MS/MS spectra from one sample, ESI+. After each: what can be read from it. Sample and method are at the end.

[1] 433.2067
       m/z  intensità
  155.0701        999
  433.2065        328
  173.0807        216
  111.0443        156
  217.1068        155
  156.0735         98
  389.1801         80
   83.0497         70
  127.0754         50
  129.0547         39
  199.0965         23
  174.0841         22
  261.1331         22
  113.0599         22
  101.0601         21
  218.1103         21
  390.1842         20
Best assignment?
[M+H]+ of C20H32O10; best candidate, uncertain: 1,4,7,14,17,20-hexaoxacyclohexacosane-8,13,21,26-tetrone, O=C1CCCCC(=O)OCCOCCOC(=O)CCCCC(=O)OCCOCCO1. Likely class: Carboxylic acids and derivatives. Retention time: 0.5 min.
Ranked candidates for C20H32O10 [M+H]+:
- 1,4,7,14,17,20-hexaoxacyclohexacosane-8,13,21,26-tetrone, O=C1CCCCC(=O)OCCOCCOC(=O)CCCCC(=O)OCCOCCO1 0.67
- not listed 0.33
Peak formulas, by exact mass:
- 83.0497 C5H7O+
- 111.0443 C6H7O2+
- 127.0754 C7H11O2+
- 217.1068 C10H17O5+
- 389.1801 C18H29O9+ (C2H4O lost)
- 433.2065 precursor

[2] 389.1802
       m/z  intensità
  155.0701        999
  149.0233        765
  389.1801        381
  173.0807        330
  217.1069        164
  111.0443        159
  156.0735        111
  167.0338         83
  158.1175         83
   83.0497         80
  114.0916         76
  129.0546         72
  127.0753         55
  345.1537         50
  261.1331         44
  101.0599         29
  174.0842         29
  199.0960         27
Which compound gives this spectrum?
[M+H]+ of C18H28O9; best candidate, uncertain: 1,4,7,14,17-pentaoxacyclotricosane-8,13,18,23-tetrone, O=C1CCCCC(=O)OCCOC(=O)CCCCC(=O)OCCOCCO1. Retention time: 0.5 min.
Ranked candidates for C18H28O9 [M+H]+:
- 1,4,7,14,17-pentaoxacyclotricosane-8,13,18,23-tetrone, O=C1CCCCC(=O)OCCOC(=O)CCCCC(=O)OCCOCCO1 0.65
- not listed 0.35
Peak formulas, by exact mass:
- 83.0497 C5H7O+
- 111.0443 C6H7O2+
- 127.0753 C7H11O2+
- 129.0546 C6H9O3+
- 149.0233 C8H5O3+
- 167.0338 C8H7O4+
- 217.1069 C10H17O5+ (C8H12O4 lost)
- 261.1331 C12H21O6+ (C6H8O3 lost)
- 345.1537 C16H25O8+ (C2H4O lost)
- 389.1801 precursor

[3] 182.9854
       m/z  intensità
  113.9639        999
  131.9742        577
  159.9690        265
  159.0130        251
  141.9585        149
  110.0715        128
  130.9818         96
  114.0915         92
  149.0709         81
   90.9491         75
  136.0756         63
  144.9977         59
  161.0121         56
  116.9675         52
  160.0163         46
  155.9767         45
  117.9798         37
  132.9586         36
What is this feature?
Likely inorganic or metal-containing ion. Retention time: 0.5 min.

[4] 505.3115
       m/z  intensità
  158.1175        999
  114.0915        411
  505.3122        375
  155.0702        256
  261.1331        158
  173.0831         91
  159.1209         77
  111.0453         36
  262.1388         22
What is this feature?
Tentative composition C24H45N2O9+. Retention time: 0.5 min.
Peak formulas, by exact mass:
- 114.0915 C6H12NO+
- 158.1175 C8H16NO2+
- 261.1331 C12H21O6+
- 505.3122 precursor

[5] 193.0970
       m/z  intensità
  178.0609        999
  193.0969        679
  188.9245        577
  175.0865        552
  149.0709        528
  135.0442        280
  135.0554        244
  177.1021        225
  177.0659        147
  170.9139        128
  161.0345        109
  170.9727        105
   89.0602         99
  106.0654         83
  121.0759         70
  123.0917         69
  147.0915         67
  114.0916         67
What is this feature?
Ion C10H13N2O2+, likely [M+H]+ of C10H12N2O2; structure open. Retention time: 0.5 min.

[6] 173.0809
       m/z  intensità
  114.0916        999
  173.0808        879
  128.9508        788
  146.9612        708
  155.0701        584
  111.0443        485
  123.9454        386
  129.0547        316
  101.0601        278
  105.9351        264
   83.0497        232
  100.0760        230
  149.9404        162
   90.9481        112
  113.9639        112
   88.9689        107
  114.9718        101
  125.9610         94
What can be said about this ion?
The ion is C8H13O4+. A better scan would help confirm this. Some main peaks are unassigned, so the spectrum may be mixed. Retention time: 0.6 min.

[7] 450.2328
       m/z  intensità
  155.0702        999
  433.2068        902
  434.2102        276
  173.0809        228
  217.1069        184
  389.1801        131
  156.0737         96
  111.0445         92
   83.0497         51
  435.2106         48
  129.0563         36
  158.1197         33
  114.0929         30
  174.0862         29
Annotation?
[M+NH4]+ of C20H32O10, probably 1,4,7,14,17,20-hexaoxacyclohexacosane-8,13,21,26-tetrone, O=C1CCCCC(=O)OCCOCCOC(=O)CCCCC(=O)OCCOCCO1. Likely class: Carboxylic acids and derivatives. Retention time: 0.6 min.
Ranked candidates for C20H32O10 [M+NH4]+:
- 1,4,7,14,17,20-hexaoxacyclohexacosane-8,13,21,26-tetrone, O=C1CCCCC(=O)OCCOCCOC(=O)CCCCC(=O)OCCOCCO1 0.74
- not listed 0.26
Peak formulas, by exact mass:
- 83.0497 C5H7O+
- 111.0445 C6H7O2+
- 217.1069 C10H17O5+
- 389.1801 C18H29O9+ (C2H7NO lost)
- 433.2068 C20H33O10+ (NH3 lost)

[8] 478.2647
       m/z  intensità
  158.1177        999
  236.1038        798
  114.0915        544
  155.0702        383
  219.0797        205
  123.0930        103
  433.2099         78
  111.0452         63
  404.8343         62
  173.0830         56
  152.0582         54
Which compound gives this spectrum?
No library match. No confident formula. Small ions: 123.0930 C7H11N2+, 111.0452 C6H7O2+. Retention time: 0.6 min.

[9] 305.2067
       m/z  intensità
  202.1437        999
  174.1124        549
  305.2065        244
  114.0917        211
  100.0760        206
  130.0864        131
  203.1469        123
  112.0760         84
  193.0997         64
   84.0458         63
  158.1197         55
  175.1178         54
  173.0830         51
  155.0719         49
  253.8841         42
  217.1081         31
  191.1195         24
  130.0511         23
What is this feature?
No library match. Tentative formulas, best first: C14H29N2O5+, score 0.72. If right, neutral C14H28N2O5, [M+H]+. If C14H29N2O5+: assigned ions: 202.1437 C10H20NO3+, 174.1124 C8H16NO3+, 130.0864 C6H12NO2+, 114.0917 C6H12NO+, 112.0760 C6H10NO+, 100.0760 C5H10NO+, 84.0458 C4H6NO+. Retention time: 0.6 min.

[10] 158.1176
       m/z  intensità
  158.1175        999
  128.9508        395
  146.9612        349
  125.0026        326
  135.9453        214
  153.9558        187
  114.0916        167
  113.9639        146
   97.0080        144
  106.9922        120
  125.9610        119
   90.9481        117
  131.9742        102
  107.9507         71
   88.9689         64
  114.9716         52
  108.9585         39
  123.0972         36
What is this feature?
The ion is C8H16NO2+. A better scan would help confirm this. Some main peaks are unassigned, so the spectrum may be mixed. Retention time: 0.6 min.

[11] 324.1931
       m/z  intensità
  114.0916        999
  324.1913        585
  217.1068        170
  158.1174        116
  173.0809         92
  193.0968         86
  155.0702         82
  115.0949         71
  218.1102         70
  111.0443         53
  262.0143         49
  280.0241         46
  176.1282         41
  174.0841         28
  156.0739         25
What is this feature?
Ion C16H26N3O4+, likely [M+H]+ of C16H25N3O4; structure open. Retention time: 0.6 min.
Peak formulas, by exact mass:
- 111.0443 C6H7O2+
- 114.0916 C6H12NO+
- 158.1174 C8H16NO2+ (C8H10N2O2 lost)
- 176.1282 C8H18NO3+ (C8H8N2O lost)
- 193.0968 C10H13N2O2+ (C6H13NO2 lost)
- 324.1913 precursor

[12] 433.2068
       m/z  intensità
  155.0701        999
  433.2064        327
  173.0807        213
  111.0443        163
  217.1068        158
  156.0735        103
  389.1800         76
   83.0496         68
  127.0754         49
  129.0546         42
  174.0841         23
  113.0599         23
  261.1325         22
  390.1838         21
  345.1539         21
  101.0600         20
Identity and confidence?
[M+H]+ of C20H32O10; best candidate, uncertain: 1,4,7,14,17,20-hexaoxacyclohexacosane-8,13,21,26-tetrone, O=C1CCCCC(=O)OCCOCCOC(=O)CCCCC(=O)OCCOCCO1. Likely class: Carboxylic acids and derivatives. Retention time: 0.6 min.
Ranked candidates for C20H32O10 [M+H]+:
- 1,4,7,14,17,20-hexaoxacyclohexacosane-8,13,21,26-tetrone, O=C1CCCCC(=O)OCCOCCOC(=O)CCCCC(=O)OCCOCCO1 0.67
- not listed 0.33
Peak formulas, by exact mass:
- 83.0496 C5H7O+
- 111.0443 C6H7O2+
- 127.0754 C7H11O2+
- 129.0546 C6H9O3+
- 217.1068 C10H17O5+
- 389.1800 C18H29O9+ (C2H4O lost)
- 433.2064 precursor

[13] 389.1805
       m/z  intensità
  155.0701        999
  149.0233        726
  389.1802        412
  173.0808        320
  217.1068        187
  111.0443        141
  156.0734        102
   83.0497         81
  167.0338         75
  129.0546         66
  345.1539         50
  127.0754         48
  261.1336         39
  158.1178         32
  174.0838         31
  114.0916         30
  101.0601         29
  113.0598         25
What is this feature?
[M+H]+ of C18H28O9; best candidate, uncertain: 1,4,7,14,17-pentaoxacyclotricosane-8,13,18,23-tetrone, O=C1CCCCC(=O)OCCOC(=O)CCCCC(=O)OCCOCCO1. Retention time: 0.6 min.
Ranked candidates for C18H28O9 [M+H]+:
- 1,4,7,14,17-pentaoxacyclotricosane-8,13,18,23-tetrone, O=C1CCCCC(=O)OCCOC(=O)CCCCC(=O)OCCOCCO1 0.65
- not listed 0.35
Peak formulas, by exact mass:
- 83.0497 C5H7O+
- 111.0443 C6H7O2+
- 127.0754 C7H11O2+
- 129.0546 C6H9O3+
- 149.0233 C8H5O3+
- 167.0338 C8H7O4+
- 217.1068 C10H17O5+ (C8H12O4 lost)
- 345.1539 C16H25O8+ (C2H4O lost)
- 389.1802 precursor

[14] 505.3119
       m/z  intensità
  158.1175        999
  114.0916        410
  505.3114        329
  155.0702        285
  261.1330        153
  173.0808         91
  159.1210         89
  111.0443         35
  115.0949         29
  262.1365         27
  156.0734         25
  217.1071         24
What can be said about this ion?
Tentative composition C24H45N2O9+. Retention time: 0.6 min.
Peak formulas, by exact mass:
- 114.0916 C6H12NO+
- 158.1175 C8H16NO2+
- 261.1330 C12H21O6+
- 505.3114 precursor

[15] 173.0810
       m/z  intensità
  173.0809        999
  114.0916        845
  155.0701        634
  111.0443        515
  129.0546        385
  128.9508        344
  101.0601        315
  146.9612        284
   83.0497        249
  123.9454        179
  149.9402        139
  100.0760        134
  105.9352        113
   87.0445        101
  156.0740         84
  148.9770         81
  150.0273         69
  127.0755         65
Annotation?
Tentative composition C8H13O4+. Retention time: 0.7 min.
Peak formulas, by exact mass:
- 83.0497 C5H7O+ (C3H6O3 lost)
- 87.0445 C4H7O2+ (C4H6O2 lost)
- 101.0601 C5H9O2+ (C3H4O2 lost)
- 111.0443 C6H7O2+ (C2H6O2 lost)
- 127.0755 C7H11O2+ (CH2O2 lost)
- 129.0546 C6H9O3+ (C2H4O lost)

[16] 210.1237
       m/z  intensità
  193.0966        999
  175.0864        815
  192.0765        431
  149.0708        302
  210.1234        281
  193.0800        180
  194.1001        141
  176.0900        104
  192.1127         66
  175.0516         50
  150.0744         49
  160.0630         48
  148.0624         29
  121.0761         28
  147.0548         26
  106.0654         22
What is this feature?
Ion C10H16N3O2+, likely [M+H]+ of C10H15N3O2; structure open. Retention time: 0.7 min.

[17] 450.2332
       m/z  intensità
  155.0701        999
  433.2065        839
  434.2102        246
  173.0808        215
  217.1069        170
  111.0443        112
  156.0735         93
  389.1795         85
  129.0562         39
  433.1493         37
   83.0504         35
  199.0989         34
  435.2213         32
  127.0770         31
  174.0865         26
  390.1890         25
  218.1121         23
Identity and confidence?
[M+NH4]+ of C20H32O10, probably 1,4,7,14,17,20-hexaoxacyclohexacosane-8,13,21,26-tetrone, O=C1CCCCC(=O)OCCOCCOC(=O)CCCCC(=O)OCCOCCO1. Likely class: Carboxylic acids and derivatives. Retention time: 0.7 min.
Ranked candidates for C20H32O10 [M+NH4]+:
- 1,4,7,14,17,20-hexaoxacyclohexacosane-8,13,21,26-tetrone, O=C1CCCCC(=O)OCCOCCOC(=O)CCCCC(=O)OCCOCCO1 0.74
- not listed 0.26
Peak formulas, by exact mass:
- 111.0443 C6H7O2+
- 217.1069 C10H17O5+
- 433.2065 C20H33O10+ (NH3 lost)

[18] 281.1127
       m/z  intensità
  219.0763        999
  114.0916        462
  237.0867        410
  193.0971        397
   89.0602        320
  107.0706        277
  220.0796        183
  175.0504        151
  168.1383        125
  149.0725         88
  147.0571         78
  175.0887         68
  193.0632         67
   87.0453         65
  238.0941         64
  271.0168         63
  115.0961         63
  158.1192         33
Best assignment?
Tentative composition C13H17N2O5+. A better scan would help confirm this. Retention time: 0.7 min.
Ranked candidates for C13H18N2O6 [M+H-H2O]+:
- Cc1ccc(NC(=O)OCCO)cc1NC(=O)OCCO 0.14
- not listed 0.86
Peak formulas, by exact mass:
- 87.0453 C4H7O2+ (C9H10N2O3 lost)
- 89.0602 C4H9O2+ (C9H8N2O3 lost)
- 107.0706 C4H11O3+ (C9H6N2O2 lost)
- 114.0916 C6H12NO+ (C7H5NO4 lost)
- 147.0571 C8H7N2O+ (C5H10O4 lost)
- 149.0725 C8H9N2O+ (C5H8O4 lost)
- 175.0504 C9H7N2O2+ (C4H10O3 lost)
- 193.0971 C10H13N2O2+ (C3H4O3 lost)
- 219.0763 C11H11N2O3+ (C2H6O2 lost)
- 237.0867 C11H13N2O4+ (C2H4O lost)

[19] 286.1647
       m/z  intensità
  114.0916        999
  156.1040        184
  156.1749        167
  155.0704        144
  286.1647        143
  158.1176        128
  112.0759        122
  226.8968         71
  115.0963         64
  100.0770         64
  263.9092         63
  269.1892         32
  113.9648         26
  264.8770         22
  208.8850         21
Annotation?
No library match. Tentative formulas, best first: C14H24NO5+, score 0.34. Small ions: 156.1749 C10H22N+, 100.0770 C5H10NO+. Retention time: 0.7 min.

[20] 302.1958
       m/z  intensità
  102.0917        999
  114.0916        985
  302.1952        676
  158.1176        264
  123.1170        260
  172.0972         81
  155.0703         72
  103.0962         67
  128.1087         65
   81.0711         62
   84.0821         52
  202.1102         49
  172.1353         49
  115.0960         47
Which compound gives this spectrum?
Ion C15H28NO5+, likely [M+H]+ of C15H27NO5; structure open. A better scan would help confirm this. Retention time: 0.7 min.
Ranked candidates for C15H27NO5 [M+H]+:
- CC1(C)CC(O)CC(C)(C)N1CCOC(=O)CCC(=O)O 0.42
- not listed 0.58
Peak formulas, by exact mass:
- 81.0711 C6H9+
- 84.0821 C5H10N+
- 102.0917 C5H12NO+
- 114.0916 C6H12NO+ (C9H16O4 lost)
- 123.1170 C9H15+ (C6H13NO5 lost)
- 128.1087 C7H14NO+ (C8H14O4 lost)
- 158.1176 C8H16NO2+ (C7H12O3 lost)
- 172.0972 C8H14NO3+ (C7H14O2 lost)
- 302.1952 precursor

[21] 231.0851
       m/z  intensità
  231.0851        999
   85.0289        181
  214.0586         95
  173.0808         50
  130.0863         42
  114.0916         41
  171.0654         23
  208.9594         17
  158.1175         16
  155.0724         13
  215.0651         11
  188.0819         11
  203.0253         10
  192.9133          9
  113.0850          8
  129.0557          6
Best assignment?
Ion C9H12N4NaO2+, likely [M+Na]+ of C9H12N4O2; structure open. A better scan would help confirm this. Retention time: 0.7 min.
Peak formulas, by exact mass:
- 85.0289 C4H5O2+ (C5H7N4Na lost)
- 114.0916 C6H12NO+ (C3N3NaO lost)
- 171.0654 C7H8N4Na+ (C2H4O2 lost)
- 214.0586 C9H9N3NaO2+ (NH3 lost)
- 231.0851 precursor

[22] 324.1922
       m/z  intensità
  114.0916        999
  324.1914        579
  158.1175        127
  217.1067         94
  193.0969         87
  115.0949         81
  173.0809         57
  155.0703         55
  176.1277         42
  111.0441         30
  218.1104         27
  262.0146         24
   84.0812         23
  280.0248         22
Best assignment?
Ion C16H26N3O4+, likely [M+H]+ of C16H25N3O4; structure open. Retention time: 0.7 min.
Peak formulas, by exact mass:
- 114.0916 C6H12NO+
- 158.1175 C8H16NO2+ (C8H10N2O2 lost)
- 176.1277 C8H18NO3+ (C8H8N2O lost)
- 193.0969 C10H13N2O2+ (C6H13NO2 lost)
- 324.1914 precursor

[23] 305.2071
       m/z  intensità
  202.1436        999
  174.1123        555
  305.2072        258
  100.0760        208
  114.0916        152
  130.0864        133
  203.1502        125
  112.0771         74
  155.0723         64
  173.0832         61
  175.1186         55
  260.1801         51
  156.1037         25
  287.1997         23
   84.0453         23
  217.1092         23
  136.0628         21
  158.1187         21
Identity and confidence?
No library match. Tentative formulas, best first: C14H29N2O5+, score 0.32. Small ions: 112.0771 C6H10NO+. Retention time: 0.7 min.

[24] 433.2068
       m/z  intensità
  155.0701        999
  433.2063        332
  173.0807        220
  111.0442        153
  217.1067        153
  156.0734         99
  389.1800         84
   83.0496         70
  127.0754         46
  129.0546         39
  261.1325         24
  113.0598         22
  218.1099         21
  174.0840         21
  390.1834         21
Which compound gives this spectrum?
[M+H]+ of C20H32O10; best candidate, uncertain: 1,4,7,14,17,20-hexaoxacyclohexacosane-8,13,21,26-tetrone, O=C1CCCCC(=O)OCCOCCOC(=O)CCCCC(=O)OCCOCCO1. Likely class: Carboxylic acids and derivatives. Retention time: 0.7 min.
Ranked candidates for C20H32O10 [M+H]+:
- 1,4,7,14,17,20-hexaoxacyclohexacosane-8,13,21,26-tetrone, O=C1CCCCC(=O)OCCOCCOC(=O)CCCCC(=O)OCCOCCO1 0.67
- not listed 0.33
Peak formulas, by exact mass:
- 83.0496 C5H7O+
- 111.0442 C6H7O2+
- 127.0754 C7H11O2+
- 217.1067 C10H17O5+
- 389.1800 C18H29O9+ (C2H4O lost)
- 433.2063 precursor

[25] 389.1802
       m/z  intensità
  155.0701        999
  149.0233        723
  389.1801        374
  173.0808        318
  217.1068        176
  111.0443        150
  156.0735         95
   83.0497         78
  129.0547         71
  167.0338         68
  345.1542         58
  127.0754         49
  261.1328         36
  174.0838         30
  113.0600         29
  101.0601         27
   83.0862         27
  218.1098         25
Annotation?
[M+H]+ of C18H28O9; best candidate, uncertain: 1,4,7,14,17-pentaoxacyclotricosane-8,13,18,23-tetrone, O=C1CCCCC(=O)OCCOC(=O)CCCCC(=O)OCCOCCO1. Retention time: 0.7 min.
Ranked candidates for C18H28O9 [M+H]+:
- 1,4,7,14,17-pentaoxacyclotricosane-8,13,18,23-tetrone, O=C1CCCCC(=O)OCCOC(=O)CCCCC(=O)OCCOCCO1 0.65
- not listed 0.35
Peak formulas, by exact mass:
- 83.0497 C5H7O+
- 111.0443 C6H7O2+
- 127.0754 C7H11O2+
- 129.0547 C6H9O3+
- 149.0233 C8H5O3+
- 167.0338 C8H7O4+
- 217.1068 C10H17O5+ (C8H12O4 lost)
- 345.1542 C16H25O8+ (C2H4O lost)
- 389.1801 precursor

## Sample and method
Source: Homo sapiens
MS platform: Q Exactive
Preparation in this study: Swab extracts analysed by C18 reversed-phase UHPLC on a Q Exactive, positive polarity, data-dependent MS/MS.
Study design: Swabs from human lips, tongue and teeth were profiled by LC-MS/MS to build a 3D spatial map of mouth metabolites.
Method: C18 RP-UHPLC, Q Exactive, positive mode
Material: mouth swab
Data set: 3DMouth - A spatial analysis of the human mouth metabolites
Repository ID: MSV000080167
